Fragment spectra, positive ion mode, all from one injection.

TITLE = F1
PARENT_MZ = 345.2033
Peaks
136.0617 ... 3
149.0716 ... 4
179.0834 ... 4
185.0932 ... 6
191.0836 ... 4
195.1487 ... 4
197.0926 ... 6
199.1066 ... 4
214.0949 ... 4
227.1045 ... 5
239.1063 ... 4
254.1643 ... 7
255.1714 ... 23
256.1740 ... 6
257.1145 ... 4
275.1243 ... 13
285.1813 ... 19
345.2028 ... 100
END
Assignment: Losses from the precursor: C2H4O2 to 285.1813. Formula candidates: C16H29N2O6+ (score 0.34, explains 71%). It comes off at 0.4 min.

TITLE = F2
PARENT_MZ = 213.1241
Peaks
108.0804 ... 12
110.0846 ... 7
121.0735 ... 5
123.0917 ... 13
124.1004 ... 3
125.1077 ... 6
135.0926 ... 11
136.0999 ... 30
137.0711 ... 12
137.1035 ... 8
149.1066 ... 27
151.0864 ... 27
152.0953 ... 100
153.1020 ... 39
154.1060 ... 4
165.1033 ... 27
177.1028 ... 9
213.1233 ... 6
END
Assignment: Losses from the precursor: C2H4O2 to 153.1020. Fragments: 177.1028 C10H13N2O+, 165.1033 C9H13N2O+, 137.0711 C7H9N2O+, 135.0926 C8H11N2+, 123.0917 C7H11N2+, 108.0804 C7H10N+. Ion formula probably C10H17N2O3+. It comes off at 0.6 min.
Possible structures for C10H16N2O3 [M+H]+ (probability): 1-[6-(dimethylamino)-3-pyridinyl]propane-1,2,3-triol, CN(C)c1ccc(C(O)C(O)CO)cn1, p=13%; not listed, p=87%

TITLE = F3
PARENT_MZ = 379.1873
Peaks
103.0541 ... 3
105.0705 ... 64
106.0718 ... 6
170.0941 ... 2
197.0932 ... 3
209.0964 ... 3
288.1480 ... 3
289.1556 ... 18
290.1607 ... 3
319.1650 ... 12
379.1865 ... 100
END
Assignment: Losses from the precursor: C2H4O2 to 319.1650. Low-mass fragments fit 105.0705 C8H9+. Formula candidates: C19H27N2O6+ (score 0.38, explains 85%). It comes off at 0.6 min.

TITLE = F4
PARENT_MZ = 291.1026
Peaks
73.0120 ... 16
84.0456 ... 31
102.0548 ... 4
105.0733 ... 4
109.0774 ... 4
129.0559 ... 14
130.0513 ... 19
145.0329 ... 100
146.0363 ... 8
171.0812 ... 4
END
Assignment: Fragment formulas: 145.0329 C6H9O2S+, 130.0513 C5H8NO3+, 84.0456 C4H6NO+, 73.0120 C3H5S+. [M+H]+ of C11H18N2O5S, probably Glutamyl-S-allylcysteine, C=CCSCC(NC(=O)CCC(N)C(=O)O)C(=O)O. Likely class: Carboxylic acids and derivatives. It comes off at 0.7 min.
Possible structures for C11H18N2O5S [M+H]+ (probability): Glutamyl-S-allylcysteine, C=CCSCC(NC(=O)CCC(N)C(=O)O)C(=O)O, p=82%; not listed, p=18%

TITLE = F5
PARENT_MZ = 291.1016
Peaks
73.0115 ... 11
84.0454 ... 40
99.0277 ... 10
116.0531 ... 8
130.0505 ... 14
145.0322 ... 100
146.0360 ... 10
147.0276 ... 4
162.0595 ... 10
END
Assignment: Losses from the precursor: C5H7NO3 to 162.0595. Fragments: 145.0322 C6H9O2S+, 130.0505 C5H8NO3+, 84.0454 C4H6NO+, 73.0115 C3H5S+. [M+H]+ of C11H18N2O5S; best candidate, uncertain: CC=CSCC(NC(=O)CCC(N)C(=O)O)C(=O)O. Likely class: Carboxylic acids and derivatives. It comes off at 1.1 min.
Possible structures for C11H18N2O5S [M+H]+ (probability): CC=CSCC(NC(=O)CCC(N)C(=O)O)C(=O)O, p=65%; not listed, p=35%

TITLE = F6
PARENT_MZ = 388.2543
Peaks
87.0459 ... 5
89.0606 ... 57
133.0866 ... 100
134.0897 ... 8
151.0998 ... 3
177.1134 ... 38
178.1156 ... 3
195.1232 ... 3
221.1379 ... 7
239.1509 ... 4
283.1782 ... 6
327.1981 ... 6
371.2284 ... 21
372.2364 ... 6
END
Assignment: Losses from the precursor: NH3 to 371.2284. Fragments: 133.0866 C6H13O3+, 89.0606 C4H9O2+. [M+NH4]+ of C16H34O9, probably Octaethylene glycol, OCCOCCOCCOCCOCCOCCOCCOCCO. It comes off at 3.3 min.
Possible structures for C16H34O9 [M+NH4]+ (probability): Octaethylene glycol, OCCOCCOCCOCCOCCOCCOCCOCCO, p=89%; not listed, p=11%

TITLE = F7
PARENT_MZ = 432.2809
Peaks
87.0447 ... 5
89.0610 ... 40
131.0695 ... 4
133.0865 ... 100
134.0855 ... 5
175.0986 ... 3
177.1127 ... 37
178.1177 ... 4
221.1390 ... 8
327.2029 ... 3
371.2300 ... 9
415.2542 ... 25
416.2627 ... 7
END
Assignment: Losses from the precursor: NH3 to 415.2542. Fragments: 177.1127 C8H17O4+, 133.0865 C6H13O3+, 89.0610 C4H9O2+. [M+NH4]+ of C18H38O10, probably Nonaethylene glycol, OCCOCCOCCOCCOCCOCCOCCOCCOCCO. It comes off at 3.5 min.
Possible structures for C18H38O10 [M+NH4]+ (probability): Nonaethylene glycol, OCCOCCOCCOCCOCCOCCOCCOCCOCCO, p=87%; not listed, p=13%

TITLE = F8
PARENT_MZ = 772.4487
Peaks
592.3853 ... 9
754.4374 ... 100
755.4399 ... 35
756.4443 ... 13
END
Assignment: Losses from the precursor: H2O to 754.4374. Ion C39H66NO14+, likely [M+H]+ of C39H65NO14; structure open. This scan alone may not settle the call. It comes off at 3.8 min.

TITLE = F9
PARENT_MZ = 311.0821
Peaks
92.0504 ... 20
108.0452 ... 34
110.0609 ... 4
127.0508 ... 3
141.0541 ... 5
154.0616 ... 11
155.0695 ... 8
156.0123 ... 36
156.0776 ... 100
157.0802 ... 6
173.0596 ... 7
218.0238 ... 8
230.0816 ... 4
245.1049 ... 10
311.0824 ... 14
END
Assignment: Fragments: 156.0776 C6H10N3O2+, 156.0123 C6H6NO2S+. [M+H]+ of C12H14N4O4S, probably Sulfadimethoxine, COc1cc(NS(=O)(=O)c2ccc(N)cc2)nc(OC)n1. Likely class: Benzene and substituted derivatives. It comes off at 4.4 min.
Possible structures for C12H14N4O4S [M+H]+ (probability): Sulfadimethoxine, COc1cc(NS(=O)(=O)c2ccc(N)cc2)nc(OC)n1, p=79%; sulphamoprine, COc1cc(OC)nc(NS(=O)(=O)c2ccc(N)cc2)n1, p=9%; Sulfadoxine, COc1ncnc(NS(=O)(=O)c2ccc(N)cc2)c1OC, p=5%; not listed, p=7%

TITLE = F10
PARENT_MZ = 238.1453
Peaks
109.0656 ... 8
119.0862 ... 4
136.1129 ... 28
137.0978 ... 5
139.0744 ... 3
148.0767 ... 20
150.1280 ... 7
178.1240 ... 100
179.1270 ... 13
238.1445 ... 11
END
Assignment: Losses from the precursor: C2H4O2 to 178.1240. Fragment formulas: 178.1240 C11H16NO+, 148.0767 C9H10NO+, 136.1129 C9H14N+, 109.0656 C7H9O+. Ion C13H20NO3+, likely [M+H]+ of C13H19NO3; structure open. It comes off at 5.4 min.

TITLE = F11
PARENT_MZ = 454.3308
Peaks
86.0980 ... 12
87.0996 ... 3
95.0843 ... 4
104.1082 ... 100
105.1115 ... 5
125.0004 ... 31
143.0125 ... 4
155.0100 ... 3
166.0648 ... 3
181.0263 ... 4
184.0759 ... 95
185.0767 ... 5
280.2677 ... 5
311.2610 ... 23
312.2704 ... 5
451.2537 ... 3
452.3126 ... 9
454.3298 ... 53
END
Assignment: Assigned ions: 311.2610 C19H35O3+, 125.0004 C2H6O4P+, 104.1082 C5H14NO+. Probably LPC O-14:0, C22H48NO6P, as [M+H]+. It comes off at 6.6 min.

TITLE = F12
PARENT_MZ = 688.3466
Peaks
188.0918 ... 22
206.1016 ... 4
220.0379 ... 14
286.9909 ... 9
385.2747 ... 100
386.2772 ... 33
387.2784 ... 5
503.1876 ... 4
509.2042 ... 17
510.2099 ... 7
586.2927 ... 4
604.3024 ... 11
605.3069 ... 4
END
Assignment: Fragment formulas: 220.0379 C7H11NO5P+, 188.0918 C8H14NO4+. Ion formula probably C33H55NO12P+. It comes off at 6.6 min.
Possible structures for C33H54NO12P [M+H]+ (probability): CCC=CCC=CCC=CCC=CCC=CCC=CCCC(=O)OC(CO)COP(=O)(O)OCCNCC1(O)OCC(O)C(O)C1O, p=33%; CCC=CCC=CCC=CCC=CCC=CCC=CCCC(=O)OCC(O)COP(=O)(O)OCCNCC1(O)OCC(O)C(O)C1O, p=14%; not listed, p=53%

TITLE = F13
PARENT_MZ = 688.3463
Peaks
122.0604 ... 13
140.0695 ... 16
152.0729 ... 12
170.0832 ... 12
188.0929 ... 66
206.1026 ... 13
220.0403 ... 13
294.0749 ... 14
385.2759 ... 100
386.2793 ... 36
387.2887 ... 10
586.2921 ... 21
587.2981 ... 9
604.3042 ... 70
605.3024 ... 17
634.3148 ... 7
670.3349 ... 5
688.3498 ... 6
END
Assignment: Main product ions: 294.0749 C10H17NO7P+, 188.0929 C8H14NO4+. Tentatively CCC=CCC=CCC=CCC=CCC=CCC=CCCC(=O)OC(CO)COP(=O)(O)OCCNCC1(O)OCC(O)C(O)C1O or a related isomer (C33H54NO12P, [M+H]+). It comes off at 6.7 min.
Possible structures for C33H54NO12P [M+H]+ (probability): CCC=CCC=CCC=CCC=CCC=CCC=CCCC(=O)OC(CO)COP(=O)(O)OCCNCC1(O)OCC(O)C(O)C1O, p=37%; CCC=CCC=CCC=CCC=CCC=CCC=CCCC(=O)OCC(O)COP(=O)(O)OCCNCC1(O)OCC(O)C(O)C1O, p=33%; not listed, p=30%

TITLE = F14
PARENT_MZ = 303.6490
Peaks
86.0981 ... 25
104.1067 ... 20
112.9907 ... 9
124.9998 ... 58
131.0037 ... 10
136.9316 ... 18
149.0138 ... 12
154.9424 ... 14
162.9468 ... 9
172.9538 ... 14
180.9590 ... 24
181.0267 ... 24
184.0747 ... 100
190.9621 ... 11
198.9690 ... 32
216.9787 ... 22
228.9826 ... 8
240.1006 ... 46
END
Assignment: No confident match or formula. It comes off at 6.8 min.

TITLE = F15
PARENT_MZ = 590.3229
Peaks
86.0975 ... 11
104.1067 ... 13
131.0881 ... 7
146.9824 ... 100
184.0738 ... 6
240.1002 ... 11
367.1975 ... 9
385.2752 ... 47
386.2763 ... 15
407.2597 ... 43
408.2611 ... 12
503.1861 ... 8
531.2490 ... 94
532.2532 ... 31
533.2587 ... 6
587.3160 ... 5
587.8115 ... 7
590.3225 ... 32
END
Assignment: Losses from the precursor: C3H9N to 531.2490. Assigned ions: 531.2490 C27H41NaO7P+, 146.9824 C2H5NaO4P+, 104.1067 C5H14NO+. A weak lead: LPC 22:6, C30H50NO7P, [M+Na]+. It comes off at 6.8 min.

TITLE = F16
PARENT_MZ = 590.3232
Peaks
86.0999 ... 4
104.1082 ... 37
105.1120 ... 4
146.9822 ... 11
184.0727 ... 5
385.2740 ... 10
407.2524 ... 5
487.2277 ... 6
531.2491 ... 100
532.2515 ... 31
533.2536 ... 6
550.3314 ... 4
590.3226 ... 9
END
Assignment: Losses from the precursor: C3H9N to 531.2491. Assigned ions: 531.2491 C27H41NaO7P+, 146.9822 C2H5NaO4P+, 104.1082 C5H14NO+. A weak lead: LPC 22:6, C30H50NO7P, [M+Na]+. It comes off at 6.9 min.

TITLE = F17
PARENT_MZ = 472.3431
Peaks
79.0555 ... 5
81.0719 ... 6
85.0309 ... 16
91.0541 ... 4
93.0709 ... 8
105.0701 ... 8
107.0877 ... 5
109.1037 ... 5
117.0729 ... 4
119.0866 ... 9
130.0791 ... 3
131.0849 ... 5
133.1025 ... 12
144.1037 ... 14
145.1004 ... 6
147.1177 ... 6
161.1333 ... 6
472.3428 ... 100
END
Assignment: Composition C29H46NO4+; not identified further. It comes off at 7.1 min.

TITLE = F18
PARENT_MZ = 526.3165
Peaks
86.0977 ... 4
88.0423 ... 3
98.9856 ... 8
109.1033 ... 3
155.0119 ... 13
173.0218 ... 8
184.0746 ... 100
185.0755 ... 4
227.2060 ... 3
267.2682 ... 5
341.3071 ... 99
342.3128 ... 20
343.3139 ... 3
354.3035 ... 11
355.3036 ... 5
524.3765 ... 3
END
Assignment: Fragment formulas: 354.3035 C21H40NO3+, 341.3071 C21H41O3+, 184.0746 C5H15NO4P+, 173.0218 C3H10O6P+, 155.0119 C3H8O5P+, 98.9856 H4O4P+. A weak lead: LPS 18:0, C24H48NO9P, [M+H]+. It comes off at 7.5 min.

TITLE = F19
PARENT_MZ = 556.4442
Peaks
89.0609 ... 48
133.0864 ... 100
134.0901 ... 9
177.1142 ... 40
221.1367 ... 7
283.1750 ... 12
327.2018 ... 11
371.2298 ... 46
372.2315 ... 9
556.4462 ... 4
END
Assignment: Fragment formulas: 133.0864 C6H13O3+, 89.0609 C4H9O2+. [M+NH4]+ of C28H58O9; probably Octaethylene glycol monododecyl ether, CCCCCCCCCCCCOCCOCCOCCOCCOCCOCCOCCOCCO or a near isomer. Likely class: Organooxygen compounds. It comes off at 7.8 min.
Possible structures for C28H58O9 [M+NH4]+ (probability): Octaethylene glycol monododecyl ether, CCCCCCCCCCCCOCCOCCOCCOCCOCCOCCOCCOCCO, p=74%; not listed, p=26%

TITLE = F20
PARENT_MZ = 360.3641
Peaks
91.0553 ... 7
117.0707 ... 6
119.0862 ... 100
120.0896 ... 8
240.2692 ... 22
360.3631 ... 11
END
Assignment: Fragments: 240.2692 C16H34N+, 119.0862 C9H11+, 117.0707 C9H9+, 91.0553 C7H7+. Tentatively (4-ethylphenyl)methyl-dimethyl-tetradecylazanium, CCCCCCCCCCCCCC[N+](C)(C)Cc1ccc(CC)cc1 or a related isomer (C25H46N, [M]+). Likely class: Benzene and substituted derivatives. It comes off at 8.0 min.
Possible structures for C25H46N [M]+ (probability): (4-ethylphenyl)methyl-dimethyl-tetradecylazanium, CCCCCCCCCCCCCC[N+](C)(C)Cc1ccc(CC)cc1, p=62%; not listed, p=38%

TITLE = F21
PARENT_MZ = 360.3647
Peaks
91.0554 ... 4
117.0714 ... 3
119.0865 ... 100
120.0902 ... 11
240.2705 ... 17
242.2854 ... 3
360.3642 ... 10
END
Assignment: Peaks explained: 240.2705 C16H34N+, 119.0865 C9H11+. Tentatively (4-ethylphenyl)methyl-dimethyl-tetradecylazanium, CCCCCCCCCCCCCC[N+](C)(C)Cc1ccc(CC)cc1 or a related isomer (C25H46N, [M]+). Likely class: Benzene and substituted derivatives. It comes off at 8.1 min.
Possible structures for C25H46N [M]+ (probability): (4-ethylphenyl)methyl-dimethyl-tetradecylazanium, CCCCCCCCCCCCCC[N+](C)(C)Cc1ccc(CC)cc1, p=62%; not listed, p=38%

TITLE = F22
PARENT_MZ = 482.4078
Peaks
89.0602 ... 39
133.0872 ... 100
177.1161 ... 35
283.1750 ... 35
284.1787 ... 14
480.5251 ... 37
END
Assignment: Composition C25H56NO7+; not identified further. Likely class: Organooxygen compounds. This scan alone may not settle the call. It comes off at 8.2 min.

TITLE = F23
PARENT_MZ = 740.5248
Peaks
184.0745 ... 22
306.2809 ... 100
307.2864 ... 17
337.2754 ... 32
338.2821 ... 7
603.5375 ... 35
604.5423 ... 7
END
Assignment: Main product ions: 603.5375 C39H71O4+, 337.2754 C21H37O3+, 306.2809 C20H36NO+, 184.0745 C5H15NO4P+. Tentatively LNAPE 18:2/N-18:2, CCCCCC=CCC=CCCCCCCCC(=O)NCCOP(=O)(O)OCC(O)COC(=O)CCCCCCCC=CCC=CCCCCC or a related isomer (C41H74NO8P, [M+H]+). Likely class: Glycerophospholipids. It comes off at 8.9 min.
Possible structures for C41H74NO8P [M+H]+ (probability): LNAPE 18:2/N-18:2, CCCCCC=CCC=CCCCCCCCC(=O)NCCOP(=O)(O)OCC(O)COC(=O)CCCCCCCC=CCC=CCCCCC, p=55%; not listed, p=45%

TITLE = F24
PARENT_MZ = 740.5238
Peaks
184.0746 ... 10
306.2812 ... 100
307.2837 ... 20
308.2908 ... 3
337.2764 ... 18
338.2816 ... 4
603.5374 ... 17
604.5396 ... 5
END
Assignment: Fragments: 337.2764 C21H37O3+, 306.2812 C20H36NO+. Tentatively LNAPE 18:2/N-18:2, CCCCCC=CCC=CCCCCCCCC(=O)NCCOP(=O)(O)OCC(O)COC(=O)CCCCCCCC=CCC=CCCCCC or a related isomer (C41H74NO8P, [M+H]+). Likely class: Glycerophospholipids. It comes off at 9.0 min.
Possible structures for C41H74NO8P [M+H]+ (probability): LNAPE 18:2/N-18:2, CCCCCC=CCC=CCCCCCCCC(=O)NCCOP(=O)(O)OCC(O)COC(=O)CCCCCCCC=CCC=CCCCCC, p=55%; not listed, p=45%

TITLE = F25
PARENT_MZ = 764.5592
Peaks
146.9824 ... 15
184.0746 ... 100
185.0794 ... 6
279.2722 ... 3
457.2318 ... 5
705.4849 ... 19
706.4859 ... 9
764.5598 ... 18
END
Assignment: Losses from the precursor: C3H9N to 705.4849. Main product ions: 705.4849 C39H71NaO7P+, 146.9824 C2H5NaO4P+. Ion formula probably C42H80NNaO7P+. It comes off at 9.7 min.

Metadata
Source given for the study: food metagenome
Instrument: maXis
Sample: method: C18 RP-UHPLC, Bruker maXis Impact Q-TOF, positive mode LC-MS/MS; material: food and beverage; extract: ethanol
Title: Global Foodomics dataset 3500
Tags: food
Repository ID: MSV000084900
